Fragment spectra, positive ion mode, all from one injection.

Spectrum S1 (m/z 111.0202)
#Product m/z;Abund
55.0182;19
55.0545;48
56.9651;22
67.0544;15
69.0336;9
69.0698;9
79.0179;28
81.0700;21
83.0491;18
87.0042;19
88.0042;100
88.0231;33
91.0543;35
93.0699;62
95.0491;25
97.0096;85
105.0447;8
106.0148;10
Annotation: Fragments with one fitting formula: 55.0182 C3H3O+. RT = 459 s

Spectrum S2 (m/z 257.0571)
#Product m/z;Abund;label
91.0542;11;C7H7+ loss of C4H7O5P
117.0699;9;C9H9+ loss of C2H5O5P
129.0699;6;C10H9+ loss of CH5O5P
131.0492;26;C9H7O+ loss of C2H7O4P
131.0856;70;C10H11+ loss of CH3O5P
141.0699;14;C11H9+ loss of H5O5P
144.0570;23;C10H8O+•
159.0804;100;C11H11O+ loss of H3PO4
169.0762;12;
229.1342;5;
Annotation: Best ion formula, uncertain: C11H14O5P+. (p = 0.61). RT = 460 s

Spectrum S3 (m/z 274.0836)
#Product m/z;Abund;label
117.0698;4;
131.0493;8;C9H7O+ loss of C2H10NO4P
131.0856;26;C10H11+ loss of CH6NO5P
141.0698;5;C11H9+ loss of H8NO5P
144.0569;7;
159.0805;100;
169.0758;4;
257.0574;14;C11H14O5P+ loss of NH3
Annotation: Best ion formula, uncertain: C11H17NO5P+. (p = 0.63). RT = 461 s

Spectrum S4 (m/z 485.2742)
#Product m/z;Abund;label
93.0700;22;C7H9+
105.0699;15;C8H9+
107.0856;25;C8H11+
119.0856;38;C9H11+
121.1012;39;C9H13+
131.0854;17;C10H11+
133.1012;86;C10H13+
135.1169;29;C10H15+
145.1012;22;C11H13+
147.1167;75;C11H15+
157.1014;24;C12H13+
171.1168;33;C13H15+
189.1636;35;C14H21+
203.1792;38;C15H23+
213.1637;90;C16H21+
231.1743;100;C16H23O+
249.1850;16;C16H25O2+
323.2216;17;C19H31O4+ loss of C6H10O5
Annotation: Tentatively the lipid MGMG 16:4 (C25H40O9, [M+H]+). (p = 0.58). RT = 464 s

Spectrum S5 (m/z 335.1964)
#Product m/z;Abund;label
86.0964;23;C5H12N+
120.0809;100;C8H10N+
121.0646;3;
127.0389;4;
128.1070;34;C7H14NO+
156.1018;3;
163.0753;7;C10H11O2+ loss of C8H16N2O2
180.1020;79;C10H14NO2+ loss of C8H13NO2
Annotation: Tentatively COC(=O)C(Cc1ccccc1)NC(=O)C(CC(C)C)NC(C)=O or a related isomer (C18H26N2O4, [M+H]+). Likely class: Carboxylic acids and derivatives. (p = 0.63). RT = 468 s.
Possible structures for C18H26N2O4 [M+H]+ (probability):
  COC(=O)C(Cc1ccccc1)NC(=O)C(CC(C)C)NC(C)=O 0.63
  not listed 0.37

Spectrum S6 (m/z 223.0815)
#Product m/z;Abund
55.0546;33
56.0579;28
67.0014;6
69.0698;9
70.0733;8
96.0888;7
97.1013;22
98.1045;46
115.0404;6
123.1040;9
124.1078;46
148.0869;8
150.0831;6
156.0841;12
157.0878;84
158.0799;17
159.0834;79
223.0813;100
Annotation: Fragments with one fitting formula: 148.0869 C8H10N3+, 55.0546 C4H7+. RT = 470 s

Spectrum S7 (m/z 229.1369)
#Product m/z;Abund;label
83.0855;8;C6H11+ loss of C5H10N2OS
88.0757;100;C4H10NO+ loss of C7H11NS
130.0322;25;C5H8NOS+ loss of C6H13N
142.0685;4;
229.1369;20;C11H21N2OS+ precursor
Annotation: Likely N-cyclohexylmorpholine-4-carbothioamide, S=C(NC1CCCCC1)N1CCOCC1 (C11H20N2OS, [M+H]+). Likely class: Oxazinanes. (p = 0.74). RT = 471 s.
Possible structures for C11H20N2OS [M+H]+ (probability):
  N-cyclohexylmorpholine-4-carbothioamide, S=C(NC1CCCCC1)N1CCOCC1 0.74
  not listed 0.26

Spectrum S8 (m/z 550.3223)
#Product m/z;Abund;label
81.0700;17;C6H9+
83.0856;25;C6H11+
109.0649;58;C7H9O+
111.0806;9;C7H11O+
119.0854;10;C9H11+
135.0805;10;C9H11O+
137.0962;14;C9H13O+
149.0963;23;C10H13O+
163.1118;14;C11H15O+
169.0861;17;C9H13O3+
185.1174;27;C10H17O3+
219.1743;11;C15H23O+
229.1588;13;C16H21O+
247.1693;46;C16H23O2+
265.1798;13;C16H25O3+
321.2061;100;
339.2169;14;C19H31O5+
353.2321;29;C20H33O5+ loss of C6H15NO6
Annotation: Likely formula C26H44O11 ([M+NH4]+, ion C26H48NO11+). (p = 0.94). RT = 474 s

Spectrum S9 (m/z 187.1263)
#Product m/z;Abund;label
83.0855;16;C6H11+ loss of C3H8N2S
88.0216;100;C3H6NS+ loss of C6H13N
105.0482;4;
109.1013;4;
119.9755;3;
142.0690;4;C7H12NS+ loss of C2H7N
163.9401;5;
187.1265;74;C9H19N2S+ precursor
Annotation: Likely 3-cyclohexyl-1,1-dimethylthiourea, CN(C)C(=S)NC1CCCCC1 (C9H18N2S, [M+H]+). (p = 0.75). RT = 475 s.
Possible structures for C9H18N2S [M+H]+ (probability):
  3-cyclohexyl-1,1-dimethylthiourea, CN(C)C(=S)NC1CCCCC1 0.75
  not listed 0.25

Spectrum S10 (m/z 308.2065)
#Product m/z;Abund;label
72.0444;8;
89.0597;36;C4H9O2+
101.0594;6;C5H9O2+
101.0962;10;C6H13O+
107.0704;20;C4H11O3+
111.0442;10;C6H7O2+ loss of C8H23NO4
129.0548;7;C6H9O3+ loss of C8H21NO3
145.1224;20;C8H17O2+ loss of C6H13NO4
155.0703;17;C8H11O3+ loss of C6H19NO3
157.0866;5;C8H13O3+ loss of C6H17NO3
163.1329;46;C8H19O3+ loss of C6H11NO3
173.0810;100;
217.1077;5;
255.1605;4;
Annotation: Composition C14H30NO6+; not identified further. (p = 1.00). RT = 477 s

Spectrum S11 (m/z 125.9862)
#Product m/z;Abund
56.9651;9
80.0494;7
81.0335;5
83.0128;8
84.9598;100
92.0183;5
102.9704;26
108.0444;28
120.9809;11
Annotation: Likely calcium adduct ion: CaC3H4NO2+. (p = 0.65). RT = 481 s

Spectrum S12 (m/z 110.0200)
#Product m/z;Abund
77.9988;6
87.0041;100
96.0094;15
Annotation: Likely magnesium adduct ion: MgC2H4N3O+. (p = 0.92). RT = 483 s

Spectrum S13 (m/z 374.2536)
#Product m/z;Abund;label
69.0700;27;C5H9+
81.0699;55;C6H9+
83.0855;60;C6H11+
95.0856;25;C7H11+
109.0648;100;C7H9O+
119.0856;29;C9H11+
121.1012;30;C9H13+
131.0856;23;C10H11+
135.0805;33;C9H11O+
137.0961;45;C9H13O+
149.0961;68;C10H13O+
163.1118;32;C11H15O+
169.0862;28;C9H13O3+
185.1174;28;C10H17O3+ loss of C9H19NO3
201.1638;19;C15H21+ loss of C4H15NO6
247.1692;62;C16H23O2+ loss of C3H13NO4
321.2060;43;C19H29O4+ loss of 2 H2O + NH3
339.2165;56;C19H31O5+ loss of H2O + NH3
Annotation: Tentatively the lipid MG 16:3;O2 (C19H32O6, [M+NH4]+). (p = 0.71). RT = 483 s

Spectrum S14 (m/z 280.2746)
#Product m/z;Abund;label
74.0965;24;C4H12N+
83.0856;2;C6H11+ loss of C11H23N3
99.0918;2;C5H11N2+ loss of C12H23N
125.1074;18;C7H13N2+ loss of C10H21N
207.1858;6;C13H23N2+ loss of C4H11N
280.2748;100;C17H34N3+ precursor
Annotation: Likely formula C17H33N3 ([M+H]+, ion C17H34N3+). Likely class: Organonitrogen compounds. (p = 0.85). RT = 493 s.
Possible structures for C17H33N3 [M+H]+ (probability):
  2,3-dicyclohexyl-1,1-diethylguanidine, CCN(CC)C(=NC1CCCCC1)NC1CCCCC1 0.34
  not listed 0.66

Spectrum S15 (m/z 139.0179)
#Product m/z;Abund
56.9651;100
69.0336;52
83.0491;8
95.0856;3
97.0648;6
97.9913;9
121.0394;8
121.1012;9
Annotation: Likely calcium adduct ion: CaC4H7N2O+. This scan alone may not settle the call. (p = 0.90). RT = 496 s

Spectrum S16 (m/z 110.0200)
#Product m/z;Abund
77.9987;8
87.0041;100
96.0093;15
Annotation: Likely magnesium adduct ion: MgC2H4N3O+. (p = 0.92). RT = 507 s

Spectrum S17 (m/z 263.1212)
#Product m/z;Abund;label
109.0887;3;
121.0760;26;C7H9N2+ loss of C7H10OS
122.0604;9;C7H8NO+ loss of C7H11NS
122.0966;4;
123.0681;5;
130.0651;4;
137.0836;100;C8H11NO+•
140.0529;3;
164.9200;6;
165.0485;3;
176.1430;5;C12H18N+ loss of C2HNOS
193.0429;8;C9H9N2OS+ loss of C5H10
194.0510;53;C9H10N2OS+•
195.0588;7;C9H11N2OS+ loss of C5H8
204.1384;23;C13H18NO+ loss of CHNS
205.1463;4;
235.1263;4;
263.1212;55;C14H19N2OS+ precursor
Annotation: Best ion formula, uncertain: C14H19N2OS+. (p = 0.76). RT = 508 s

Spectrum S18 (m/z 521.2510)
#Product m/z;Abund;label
81.0699;4;
98.9842;7;H4O4P+
105.0700;5;C8H9+
107.0856;4;
131.0857;5;C10H11+
133.1013;7;C10H13+
145.1012;5;C11H13+
147.1169;8;C11H15+
159.1169;5;C12H15+
163.1119;4;
173.0211;9;C3H10O6P+
173.1325;4;
239.1794;4;
247.2057;5;C17H27O+
257.1900;15;C18H25O+
275.2007;100;C18H27O2+
293.2113;9;C18H29O3+
349.2374;20;C21H33O4+ loss of C3H9O6P
Annotation: Likely formula C24H41O10P ([M+H]+, ion C24H42O10P+). (p = 0.87). RT = 510 s

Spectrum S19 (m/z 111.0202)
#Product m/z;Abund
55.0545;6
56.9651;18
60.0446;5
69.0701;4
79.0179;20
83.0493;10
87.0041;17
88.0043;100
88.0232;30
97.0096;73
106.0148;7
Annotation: Unknown. RT = 511 s

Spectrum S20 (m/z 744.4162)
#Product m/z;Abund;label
107.0492;25;C7H7O+
145.1013;26;C11H13+
163.1118;60;C11H15O+
173.0963;30;C12H13O+
181.1225;25;C11H17O2+
191.1067;43;C12H15O2+
209.1173;26;C12H17O3+
219.1746;29;C15H23O+
227.1275;35;C12H19O4+
229.1586;21;C16H21O+
247.1694;66;C16H23O2+
265.1438;88;C15H21O4+
265.1800;76;C16H25O3+
283.1537;31;C15H23O5+
301.1648;23;C15H25O6+
321.2061;100;C19H29O4+
339.2163;24;C19H31O5+
529.3163;81;
Annotation: Likely formula C37H58O14 ([M+NH4]+, ion C37H62NO14+). (p = 0.82). RT = 512 s

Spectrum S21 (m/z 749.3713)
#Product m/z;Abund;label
247.1713;1;
485.2000;26;C21H34NaO11+
505.2411;39;C25H38NaO9+
587.3192;4;C31H48NaO9+ loss of C6H10O5
749.3717;100;C37H58NaO14+ precursor
Annotation: Likely formula C37H58O14 ([M+Na]+, ion C37H58NaO14+). This ion alone may not settle the call. (p = 0.76). RT = 513 s

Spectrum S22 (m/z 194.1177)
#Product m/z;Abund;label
58.0654;10;C3H8N+ loss of C8H8O2
135.0441;28;C8H7O2+ loss of C3H9N
194.1177;100;C11H16NO2+ precursor
Annotation: Tentatively (4-carboxyphenyl)methyl-trimethylazanium, C[N+](C)(C)Cc1ccc(C(=O)O)cc1 or a related isomer (C11H16NO2, [M]+). (p = 0.52). RT = 516 s.
Possible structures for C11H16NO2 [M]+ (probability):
  (4-carboxyphenyl)methyl-trimethylazanium, C[N+](C)(C)Cc1ccc(C(=O)O)cc1 0.35
  (3-carboxyphenyl)methyl-trimethylazanium, C[N+](C)(C)Cc1cccc(C(=O)O)c1 0.06
  not listed 0.59

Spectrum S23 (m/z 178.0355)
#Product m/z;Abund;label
55.0546;7;C4H7+ loss of C2H5NOS2
71.9903;10;C2H2NS+ loss of C4H10OS
114.0373;100;C5H8NS+ loss of CH4OS
119.0528;14;C5H11OS+ loss of CHNS
125.0454;19;
134.0507;20;
178.0358;3;C6H12NOS2+ precursor
Annotation: Likely sulforaphane, C[S+]([O-])CCCCN=C=S (C6H11NOS2, [M+H]+). Likely class: Sulfoxides. (p = 0.77). RT = 517 s.
Possible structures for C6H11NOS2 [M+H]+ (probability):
  sulforaphane, C[S+]([O-])CCCCN=C=S 0.77
  not listed 0.23

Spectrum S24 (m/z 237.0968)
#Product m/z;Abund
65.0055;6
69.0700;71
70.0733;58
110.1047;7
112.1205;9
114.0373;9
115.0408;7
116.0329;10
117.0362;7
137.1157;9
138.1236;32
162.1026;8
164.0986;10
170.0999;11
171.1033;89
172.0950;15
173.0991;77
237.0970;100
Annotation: Fragments with one fitting formula: 162.1026 C9H12N3+, 69.0700 C5H9+. RT = 518 s

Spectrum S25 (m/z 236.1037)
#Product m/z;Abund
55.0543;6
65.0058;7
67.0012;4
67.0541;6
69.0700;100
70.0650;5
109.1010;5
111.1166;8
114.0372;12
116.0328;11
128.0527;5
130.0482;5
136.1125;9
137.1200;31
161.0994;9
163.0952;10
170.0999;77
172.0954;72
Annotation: Fragments with one fitting formula: 136.1125 C9H14N+, 111.1166 C8H15+, 109.1010 C8H13+, 70.0650 C4H8N+, 69.0700 C5H9+, 67.0541 C5H7+, 55.0543 C4H7+. RT = 518 s

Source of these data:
Source: Arabidopsis thaliana
MS platform: Q Exactive
Sample metadata: genotype: tt4-2 mutant expressing kava CHS
Study: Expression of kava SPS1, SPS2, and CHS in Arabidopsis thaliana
